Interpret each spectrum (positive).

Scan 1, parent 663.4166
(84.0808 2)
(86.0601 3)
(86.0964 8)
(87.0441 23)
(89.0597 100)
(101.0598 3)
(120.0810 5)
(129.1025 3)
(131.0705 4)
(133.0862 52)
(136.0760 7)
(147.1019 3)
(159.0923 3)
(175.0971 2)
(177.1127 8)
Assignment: Best ion formula, uncertain: C30H63O15+. Likely class: Organooxygen compounds. (p = 0.85). Retention 5.1 min.
Fragment ions: 177.1127: C8H17O4+; 133.0862: C6H13O3+; 131.0705: C6H11O3+; 89.0597: C4H9O2+; 87.0441: C4H7O2+

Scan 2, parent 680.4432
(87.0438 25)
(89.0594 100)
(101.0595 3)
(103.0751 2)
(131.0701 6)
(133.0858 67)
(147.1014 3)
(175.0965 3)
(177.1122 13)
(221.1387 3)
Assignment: [M+NH4]+ of C30H62O15; a weak lead is OCCOCCOCCOCCOCCOCCOCCCCOCCOCCOCCOCCOCCOCCOCCO or something close to it. Likely class: Organooxygen compounds. (p = 0.52). Retention 5.1 min.
Possible structures for C30H62O15 [M+NH4]+ (probability): CCOCCOCCOCCOCCOCCOCCOCCOCCOCCOCCOCCOCCOCCOCCO 0.30; OCCOCCOCCOCCOCCOCCOCCCCOCCOCCOCCOCCOCCOCCOCCO 0.17; something else 0.53
Fragment ions: 177.1122: C8H17O4+; 133.0858: C6H13O3+; 131.0701: C6H11O3+; 89.0594: C4H9O2+; 87.0438: C4H7O2+

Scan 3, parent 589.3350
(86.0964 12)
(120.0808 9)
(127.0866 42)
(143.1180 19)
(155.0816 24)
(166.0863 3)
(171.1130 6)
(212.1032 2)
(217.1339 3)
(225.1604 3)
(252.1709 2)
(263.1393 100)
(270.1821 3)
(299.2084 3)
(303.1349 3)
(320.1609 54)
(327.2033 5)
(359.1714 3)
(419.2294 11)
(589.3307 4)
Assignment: Tentative formulas, best first: C29H45N6O7+ (100% of fragment height). Small ions: 171.1130 C8H15N2O2+, 143.1180 C7H15N2O+, 120.0808 C8H10N+, 86.0964 C5H12N+. Retention 5.1 min.

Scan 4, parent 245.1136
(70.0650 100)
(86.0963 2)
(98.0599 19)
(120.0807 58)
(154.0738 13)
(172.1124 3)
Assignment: Ion formula C10H17N2O5+; adduct and structure open. Likely class: Carboxylic acids and derivatives. A better scan would help confirm this. (p = 0.98). Retention 5.1 min.
Fragment ions: 154.0738: C7H10N2O2+•; 120.0807: C8H10N+ loss of C2H7NO5; 98.0599: C5H8NO+ loss of C5H9NO4; 70.0650: C4H8N+ loss of C6H9NO5

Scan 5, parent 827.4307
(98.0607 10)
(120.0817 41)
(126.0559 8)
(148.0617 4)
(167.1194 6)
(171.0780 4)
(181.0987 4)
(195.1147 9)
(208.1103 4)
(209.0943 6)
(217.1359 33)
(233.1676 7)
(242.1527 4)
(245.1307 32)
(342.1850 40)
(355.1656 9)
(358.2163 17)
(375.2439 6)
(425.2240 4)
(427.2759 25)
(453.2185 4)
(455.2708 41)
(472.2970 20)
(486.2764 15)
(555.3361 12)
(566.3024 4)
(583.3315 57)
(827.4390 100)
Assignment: Small ions: 148.0617 C6H6N5+, 98.0607 C5H8NO+. Retention 5.1 min.

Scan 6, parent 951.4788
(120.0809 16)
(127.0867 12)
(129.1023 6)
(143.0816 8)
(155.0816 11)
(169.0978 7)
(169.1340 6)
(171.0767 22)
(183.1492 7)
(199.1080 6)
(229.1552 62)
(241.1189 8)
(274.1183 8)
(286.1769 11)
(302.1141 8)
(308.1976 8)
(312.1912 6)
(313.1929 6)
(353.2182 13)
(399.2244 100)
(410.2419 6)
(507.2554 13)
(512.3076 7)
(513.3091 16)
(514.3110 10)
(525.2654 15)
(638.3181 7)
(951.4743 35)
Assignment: Small ions: 171.0767 C7H11N2O3+, 169.1340 C9H17N2O+, 143.0816 C6H11N2O2+, 129.1023 C6H13N2O+, 120.0809 C8H10N+. Possible markers: 120.0809 (phenylalanine immonium). Retention 5.2 min.

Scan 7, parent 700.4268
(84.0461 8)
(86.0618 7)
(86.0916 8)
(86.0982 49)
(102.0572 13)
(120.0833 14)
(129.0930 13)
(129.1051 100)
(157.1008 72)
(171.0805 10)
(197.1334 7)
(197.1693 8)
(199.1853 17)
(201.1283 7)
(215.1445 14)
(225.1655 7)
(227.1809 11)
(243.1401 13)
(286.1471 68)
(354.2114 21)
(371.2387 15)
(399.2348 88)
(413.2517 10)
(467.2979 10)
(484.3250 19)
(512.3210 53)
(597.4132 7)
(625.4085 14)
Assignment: Best ion formula, uncertain: C32H58N7O10+. The call may need more than this one scan. (p = 0.59). Retention 5.1 min.
Fragment ions: 413.2517: C18H33N6O5+; 354.2114: C15H32NO8+; 201.1283: C14H17O+; 197.1334: C15H17+; 171.0805: C12H11O+; 157.1008: C12H13+

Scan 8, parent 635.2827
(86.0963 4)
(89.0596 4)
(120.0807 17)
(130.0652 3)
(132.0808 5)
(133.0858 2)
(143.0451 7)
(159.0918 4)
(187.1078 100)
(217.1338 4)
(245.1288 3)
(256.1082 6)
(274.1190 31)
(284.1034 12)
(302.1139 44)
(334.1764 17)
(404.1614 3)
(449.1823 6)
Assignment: Small ions: 143.0451 C5H7N2O3+, 120.0807 C8H10N+. Possible markers: 120.0807 (phenylalanine immonium). Retention 5.2 min.

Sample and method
Organism: Burkholderia
Acquired on: Orbitrap ID-X
Medium: 2S4G
Method: Orbitrap ID-X LC-MS/MS
Extract: XAD resin
Data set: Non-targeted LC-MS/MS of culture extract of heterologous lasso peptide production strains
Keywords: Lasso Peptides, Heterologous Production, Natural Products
